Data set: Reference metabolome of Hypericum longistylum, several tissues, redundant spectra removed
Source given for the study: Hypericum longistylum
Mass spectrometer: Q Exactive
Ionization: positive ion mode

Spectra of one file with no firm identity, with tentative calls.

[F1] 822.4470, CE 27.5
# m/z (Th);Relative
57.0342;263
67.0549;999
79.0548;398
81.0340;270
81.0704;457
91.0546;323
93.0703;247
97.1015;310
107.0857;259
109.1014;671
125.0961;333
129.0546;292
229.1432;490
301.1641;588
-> Fragments with one fitting formula: 129.0546 C6H9O3+, 125.0961 C8H13O+, 109.1014 C8H13+, 107.0857 C8H11+, 97.1015 C7H13+, 93.0703 C7H9+, 91.0546 C7H7+, 81.0704 C6H9+, 81.0340 C5H5O+, 79.0548 C6H7+, 67.0549 C5H7+.

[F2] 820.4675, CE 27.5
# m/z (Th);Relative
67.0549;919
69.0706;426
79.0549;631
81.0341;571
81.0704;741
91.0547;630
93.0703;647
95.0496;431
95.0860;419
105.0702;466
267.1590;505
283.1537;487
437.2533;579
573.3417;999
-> Fragments with one fitting formula: 105.0702 C8H9+, 95.0860 C7H11+, 95.0496 C6H7O+, 93.0703 C7H9+, 91.0547 C7H7+, 81.0704 C6H9+, 81.0341 C5H5O+, 79.0549 C6H7+, 69.0706 C5H9+, 67.0549 C5H7+.

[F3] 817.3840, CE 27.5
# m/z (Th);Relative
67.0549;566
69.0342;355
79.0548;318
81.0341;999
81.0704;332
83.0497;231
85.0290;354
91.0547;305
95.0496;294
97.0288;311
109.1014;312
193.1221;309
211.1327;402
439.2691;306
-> Best ion formula, uncertain: C39H61O18+. Estimated probability 0.63.
Assigned peaks: 67.0549 = C5H7+; 69.0342 = C4H5O+; 79.0548 = C6H7+; 81.0341 = C5H5O+; 81.0704 = C6H9+; 83.0497 = C5H7O+; 85.0290 = C4H5O2+; 91.0547 = C7H7+; 95.0496 = C6H7O+; 97.0288 = C5H5O2+; 109.1014 = C8H13+; 193.1221 = C12H17O2+; 211.1327 = C12H19O3+; 439.2691 = C24H39O7+

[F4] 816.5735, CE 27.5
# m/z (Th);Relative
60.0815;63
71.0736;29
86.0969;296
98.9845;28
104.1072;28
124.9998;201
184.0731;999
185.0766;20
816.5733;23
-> Best ion formula, uncertain: C44H83NO10P+. Estimated probability 0.81.
Assigned peaks: 60.0815 = C3H10N+; 86.0969 = C5H12N+; 124.9998 = C2H6O4P+; 184.0731 = C5H15NO4P+; 816.5733 = C44H83NO10P+ precursor

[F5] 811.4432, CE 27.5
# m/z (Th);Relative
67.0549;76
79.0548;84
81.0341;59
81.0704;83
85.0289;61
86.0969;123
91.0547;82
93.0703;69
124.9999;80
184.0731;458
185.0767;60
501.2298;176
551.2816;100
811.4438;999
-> Fragments with one fitting formula: 93.0703 C7H9+, 91.0547 C7H7+, 86.0969 C5H12N+, 85.0289 C4H5O2+, 81.0704 C6H9+, 81.0341 C5H5O+, 79.0548 C6H7+, 67.0549 C5H7+.

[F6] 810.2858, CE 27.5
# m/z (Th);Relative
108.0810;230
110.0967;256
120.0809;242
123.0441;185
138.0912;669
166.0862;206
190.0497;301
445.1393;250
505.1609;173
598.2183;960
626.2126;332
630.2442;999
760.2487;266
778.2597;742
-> Losses from the precursor: CH4O to 778.2597. Fragments with one fitting formula: 138.0912 C8H12NO+, 123.0441 C7H7O2+, 120.0809 C8H10N+, 110.0967 C7H12N+, 108.0810 C7H10N+.

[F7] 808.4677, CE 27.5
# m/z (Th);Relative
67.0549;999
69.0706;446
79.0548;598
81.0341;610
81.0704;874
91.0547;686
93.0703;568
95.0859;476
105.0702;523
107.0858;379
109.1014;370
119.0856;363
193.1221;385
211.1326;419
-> Best ion formula, uncertain: C39H70NO16+. Estimated probability 0.56.
Assigned peaks: 67.0549 = C5H7+; 69.0706 = C5H9+; 79.0548 = C6H7+; 81.0341 = C5H5O+; 81.0704 = C6H9+; 91.0547 = C7H7+; 93.0703 = C7H9+; 95.0859 = C7H11+; 105.0702 = C8H9+; 107.0858 = C8H11+; 109.1014 = C8H13+; 119.0856 = C9H11+; 193.1221 = C12H17O2+; 211.1326 = C12H19O3+

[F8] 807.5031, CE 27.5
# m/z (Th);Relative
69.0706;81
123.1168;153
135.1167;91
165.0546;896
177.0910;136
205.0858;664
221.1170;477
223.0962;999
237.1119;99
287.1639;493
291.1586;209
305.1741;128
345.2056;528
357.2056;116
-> Fragments with one fitting formula: 135.1167 C10H15+, 123.1168 C9H15+, 69.0706 C5H9+.

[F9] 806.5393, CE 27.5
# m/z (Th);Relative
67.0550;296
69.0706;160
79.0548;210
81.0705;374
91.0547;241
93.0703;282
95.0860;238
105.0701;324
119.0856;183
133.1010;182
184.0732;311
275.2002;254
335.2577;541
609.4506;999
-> Fragments with one fitting formula: 133.1010 C10H13+, 119.0856 C9H11+, 105.0701 C8H9+, 95.0860 C7H11+, 93.0703 C7H9+, 91.0547 C7H7+, 81.0705 C6H9+, 79.0548 C6H7+, 69.0706 C5H9+, 67.0550 C5H7+.

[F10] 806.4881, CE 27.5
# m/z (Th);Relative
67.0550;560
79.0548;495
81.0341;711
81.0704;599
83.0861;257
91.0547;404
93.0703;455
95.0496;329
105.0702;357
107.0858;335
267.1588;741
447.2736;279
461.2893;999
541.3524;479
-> Fragments with one fitting formula: 107.0858 C8H11+, 105.0702 C8H9+, 95.0496 C6H7O+, 93.0703 C7H9+, 91.0547 C7H7+, 83.0861 C6H11+, 81.0704 C6H9+, 81.0341 C5H5O+, 79.0548 C6H7+, 67.0550 C5H7+.

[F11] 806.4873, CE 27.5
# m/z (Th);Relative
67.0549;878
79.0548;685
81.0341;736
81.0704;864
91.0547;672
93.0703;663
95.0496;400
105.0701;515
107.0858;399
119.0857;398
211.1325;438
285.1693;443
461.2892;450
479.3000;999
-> Fragments with one fitting formula: 119.0857 C9H11+, 107.0858 C8H11+, 105.0701 C8H9+, 95.0496 C6H7O+, 93.0703 C7H9+, 91.0547 C7H7+, 81.0704 C6H9+, 81.0341 C5H5O+, 79.0548 C6H7+, 67.0549 C5H7+.

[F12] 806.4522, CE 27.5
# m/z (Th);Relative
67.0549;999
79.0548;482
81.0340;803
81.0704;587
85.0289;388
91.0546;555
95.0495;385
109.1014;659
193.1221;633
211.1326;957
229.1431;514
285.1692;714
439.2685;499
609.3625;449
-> Best ion formula, uncertain: C39H68NO16+. Estimated probability 0.77.
Assigned peaks: 67.0549 = C5H7+; 79.0548 = C6H7+; 81.0340 = C5H5O+; 81.0704 = C6H9+; 85.0289 = C4H5O2+; 91.0546 = C7H7+; 95.0495 = C6H7O+; 109.1014 = C8H13+; 193.1221 = C12H17O2+; 211.1326 = C12H19O3+; 229.1431 = C12H21O4+; 285.1692 = C15H25O5+; 439.2685 = C24H39O7+; 609.3625 = C33H53O10+

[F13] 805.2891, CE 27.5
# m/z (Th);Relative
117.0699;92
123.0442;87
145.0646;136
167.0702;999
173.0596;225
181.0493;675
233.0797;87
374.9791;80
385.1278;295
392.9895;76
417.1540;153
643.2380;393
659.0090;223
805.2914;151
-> C39H49O18+; most likely C39H48O18 as [M+H]+. No structure assigned. Class: Lignan glycosides. Estimated probability 0.83.
Assigned peaks: 117.0699 = C9H9+; 123.0442 = C7H7O2+; 145.0646 = C10H9O+; 167.0702 = C9H11O3+; 173.0596 = C11H9O2+; 181.0493 = C9H9O4+; 385.1278 = C21H21O7+; 417.1540 = C22H25O8+; 643.2380 = C33H39O13+; 805.2914 = C39H49O18+ precursor

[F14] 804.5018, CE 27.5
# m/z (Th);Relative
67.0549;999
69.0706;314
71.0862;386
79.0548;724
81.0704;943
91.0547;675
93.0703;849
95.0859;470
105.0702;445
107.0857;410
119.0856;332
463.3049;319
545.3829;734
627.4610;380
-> Best ion formula, uncertain: C41H75NO12P+. Estimated probability 0.63.
Assigned peaks: 67.0549 = C5H7+; 69.0706 = C5H9+; 71.0862 = C5H11+; 79.0548 = C6H7+; 81.0704 = C6H9+; 91.0547 = C7H7+; 93.0703 = C7H9+; 95.0859 = C7H11+; 105.0702 = C8H9+; 107.0857 = C8H11+; 119.0856 = C9H11+; 463.3049 = C27H43O6+

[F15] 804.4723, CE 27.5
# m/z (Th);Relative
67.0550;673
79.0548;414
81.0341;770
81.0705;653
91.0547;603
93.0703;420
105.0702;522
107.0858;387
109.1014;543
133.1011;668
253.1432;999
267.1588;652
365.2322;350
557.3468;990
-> C40H70NO15+; most likely C40H66O15 as [M+NH4]+. No structure assigned. Estimated probability 0.81.
Assigned peaks: 67.0550 = C5H7+; 79.0548 = C6H7+; 81.0341 = C5H5O+; 81.0705 = C6H9+; 91.0547 = C7H7+; 93.0703 = C7H9+; 105.0702 = C8H9+; 107.0858 = C8H11+; 109.1014 = C8H13+; 133.1011 = C10H13+; 253.1432 = C14H21O4+; 267.1588 = C15H23O4+; 365.2322 = C21H33O5+

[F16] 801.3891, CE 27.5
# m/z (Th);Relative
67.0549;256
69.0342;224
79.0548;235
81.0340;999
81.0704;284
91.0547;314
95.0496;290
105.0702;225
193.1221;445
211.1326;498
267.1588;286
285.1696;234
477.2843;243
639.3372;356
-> Best ion formula, uncertain: C39H61O17+. Estimated probability 0.81.
Assigned peaks: 67.0549 = C5H7+; 69.0342 = C4H5O+; 79.0548 = C6H7+; 81.0340 = C5H5O+; 81.0704 = C6H9+; 91.0547 = C7H7+; 95.0496 = C6H7O+; 105.0702 = C8H9+; 193.1221 = C12H17O2+; 211.1326 = C12H19O3+; 267.1588 = C15H23O4+; 285.1696 = C15H25O5+; 477.2843 = C27H41O7+; 639.3372 = C33H51O12+

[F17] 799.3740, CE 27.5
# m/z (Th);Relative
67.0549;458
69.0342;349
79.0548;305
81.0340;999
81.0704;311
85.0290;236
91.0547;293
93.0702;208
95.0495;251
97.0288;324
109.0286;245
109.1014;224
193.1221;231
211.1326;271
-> Fragments with one fitting formula: 109.1014 C8H13+, 109.0286 C6H5O2+, 97.0288 C5H5O2+, 95.0495 C6H7O+, 93.0702 C7H9+, 91.0547 C7H7+, 85.0290 C4H5O2+, 81.0704 C6H9+, 81.0340 C5H5O+, 79.0548 C6H7+, 69.0342 C4H5O+, 67.0549 C5H7+.

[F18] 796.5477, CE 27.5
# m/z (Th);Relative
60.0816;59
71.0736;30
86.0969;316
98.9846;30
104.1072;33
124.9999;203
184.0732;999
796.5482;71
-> C44H79NO9P+; most likely C44H78NO9P as [M+H]+. No structure assigned. Class: Glycerophospholipids. Estimated probability 0.81.
Assigned peaks: 60.0816 = C3H10N+; 86.0969 = C5H12N+; 124.9999 = C2H6O4P+; 184.0732 = C5H15NO4P+; 796.5482 = C44H79NO9P+ precursor

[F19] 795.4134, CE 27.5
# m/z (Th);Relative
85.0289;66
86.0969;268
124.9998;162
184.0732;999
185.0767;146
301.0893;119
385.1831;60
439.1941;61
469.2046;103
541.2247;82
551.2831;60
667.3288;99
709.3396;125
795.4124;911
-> Fragments with one fitting formula: 86.0969 C5H12N+, 85.0289 C4H5O2+.

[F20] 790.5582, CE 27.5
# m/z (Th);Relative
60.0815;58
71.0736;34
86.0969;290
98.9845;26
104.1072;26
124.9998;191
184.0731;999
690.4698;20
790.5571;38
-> Tentatively the lipid PC 34:2;O2 (C42H80NO10P, [M+H]+). Estimated probability 0.64.
Assigned peaks: 60.0815 = C3H10N+; 86.0969 = C5H12N+; 124.9998 = C2H6O4P+; 184.0731 = C5H15NO4P+; 790.5571 = C42H81NO10P+ precursor

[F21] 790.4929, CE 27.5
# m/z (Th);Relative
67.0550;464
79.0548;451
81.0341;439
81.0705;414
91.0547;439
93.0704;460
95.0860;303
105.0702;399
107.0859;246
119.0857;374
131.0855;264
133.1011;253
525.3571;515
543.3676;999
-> Fragments with one fitting formula: 133.1011 C10H13+, 131.0855 C10H11+, 119.0857 C9H11+, 107.0859 C8H11+, 105.0702 C8H9+, 95.0860 C7H11+, 93.0704 C7H9+, 91.0547 C7H7+, 81.0705 C6H9+, 81.0341 C5H5O+, 79.0548 C6H7+, 67.0550 C5H7+.

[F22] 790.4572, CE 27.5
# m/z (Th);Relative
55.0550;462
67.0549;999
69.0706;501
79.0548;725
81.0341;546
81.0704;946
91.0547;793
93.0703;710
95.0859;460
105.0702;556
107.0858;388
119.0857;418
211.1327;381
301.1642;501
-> Fragments with one fitting formula: 119.0857 C9H11+, 107.0858 C8H11+, 105.0702 C8H9+, 95.0859 C7H11+, 93.0703 C7H9+, 91.0547 C7H7+, 81.0704 C6H9+, 81.0341 C5H5O+, 79.0548 C6H7+, 69.0706 C5H9+, 67.0549 C5H7+. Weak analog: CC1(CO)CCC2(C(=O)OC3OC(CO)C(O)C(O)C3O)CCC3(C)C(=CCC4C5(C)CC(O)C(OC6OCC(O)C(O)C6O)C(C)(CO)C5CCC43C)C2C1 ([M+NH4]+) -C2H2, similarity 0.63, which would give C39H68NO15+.

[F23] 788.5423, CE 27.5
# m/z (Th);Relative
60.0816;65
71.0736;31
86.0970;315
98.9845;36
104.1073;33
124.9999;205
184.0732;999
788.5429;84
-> Probably PS 36:2, C42H78NO10P, as [M+H]+. Estimated probability 0.84.
Assigned peaks: 60.0816 = C3H10N+; 86.0970 = C5H12N+; 124.9999 = C2H6O4P+; 184.0732 = C5H15NO4P+; 788.5429 = C42H79NO10P+ precursor

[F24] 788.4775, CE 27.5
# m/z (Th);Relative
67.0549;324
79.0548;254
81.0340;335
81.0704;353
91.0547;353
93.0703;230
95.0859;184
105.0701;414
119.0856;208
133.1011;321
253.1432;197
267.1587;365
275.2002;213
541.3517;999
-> Fragments with one fitting formula: 133.1011 C10H13+, 119.0856 C9H11+, 105.0701 C8H9+, 95.0859 C7H11+, 93.0703 C7H9+, 91.0547 C7H7+, 81.0704 C6H9+, 81.0340 C5H5O+, 79.0548 C6H7+, 67.0549 C5H7+.

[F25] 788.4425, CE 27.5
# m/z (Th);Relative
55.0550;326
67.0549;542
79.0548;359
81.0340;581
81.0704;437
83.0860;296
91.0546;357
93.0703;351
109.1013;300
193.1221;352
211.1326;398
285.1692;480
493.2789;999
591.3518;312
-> C39H66NO15+; most likely C39H62O15 as [M+NH4]+. No structure assigned. Estimated probability 0.78.
Assigned peaks: 55.0550 = C4H7+; 67.0549 = C5H7+; 79.0548 = C6H7+; 81.0340 = C5H5O+; 81.0704 = C6H9+; 83.0860 = C6H11+; 91.0546 = C7H7+; 93.0703 = C7H9+; 109.1013 = C8H13+; 193.1221 = C12H17O2+; 211.1326 = C12H19O3+; 285.1692 = C15H25O5+; 493.2789 = C27H41O8+; 591.3518 = C33H51O9+

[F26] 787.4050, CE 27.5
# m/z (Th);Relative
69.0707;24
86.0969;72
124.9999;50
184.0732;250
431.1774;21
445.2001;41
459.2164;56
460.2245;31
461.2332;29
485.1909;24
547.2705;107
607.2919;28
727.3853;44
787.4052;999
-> Losses from the precursor: C2H4O2 to 727.3853. Fragments with one fitting formula: 86.0969 C5H12N+.

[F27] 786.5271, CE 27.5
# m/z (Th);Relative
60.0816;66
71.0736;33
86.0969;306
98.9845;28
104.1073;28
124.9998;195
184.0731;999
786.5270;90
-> Probably PC 34:4;O2, C42H76NO10P, as [M+H]+. Estimated probability 0.80.
Assigned peaks: 60.0816 = C3H10N+; 86.0969 = C5H12N+; 124.9998 = C2H6O4P+; 184.0731 = C5H15NO4P+; 786.5270 = C42H77NO10P+ precursor

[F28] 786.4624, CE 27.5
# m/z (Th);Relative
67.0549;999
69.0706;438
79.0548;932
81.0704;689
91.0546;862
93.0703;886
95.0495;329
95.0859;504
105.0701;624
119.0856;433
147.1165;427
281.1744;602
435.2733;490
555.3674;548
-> Fragments with one fitting formula: 147.1165 C11H15+, 119.0856 C9H11+, 105.0701 C8H9+, 95.0859 C7H11+, 95.0495 C6H7O+, 93.0703 C7H9+, 91.0546 C7H7+, 81.0704 C6H9+, 79.0548 C6H7+, 69.0706 C5H9+, 67.0549 C5H7+. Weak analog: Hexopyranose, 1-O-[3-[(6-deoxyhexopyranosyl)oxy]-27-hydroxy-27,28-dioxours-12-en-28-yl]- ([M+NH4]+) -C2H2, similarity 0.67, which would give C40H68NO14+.

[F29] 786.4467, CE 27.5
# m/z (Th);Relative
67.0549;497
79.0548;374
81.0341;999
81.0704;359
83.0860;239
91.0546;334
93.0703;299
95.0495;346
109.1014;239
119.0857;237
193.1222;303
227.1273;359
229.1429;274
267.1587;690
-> Fragments with one fitting formula: 119.0857 C9H11+, 109.1014 C8H13+, 95.0495 C6H7O+, 93.0703 C7H9+, 91.0546 C7H7+, 83.0860 C6H11+, 81.0704 C6H9+, 81.0341 C5H5O+, 79.0548 C6H7+, 67.0549 C5H7+.
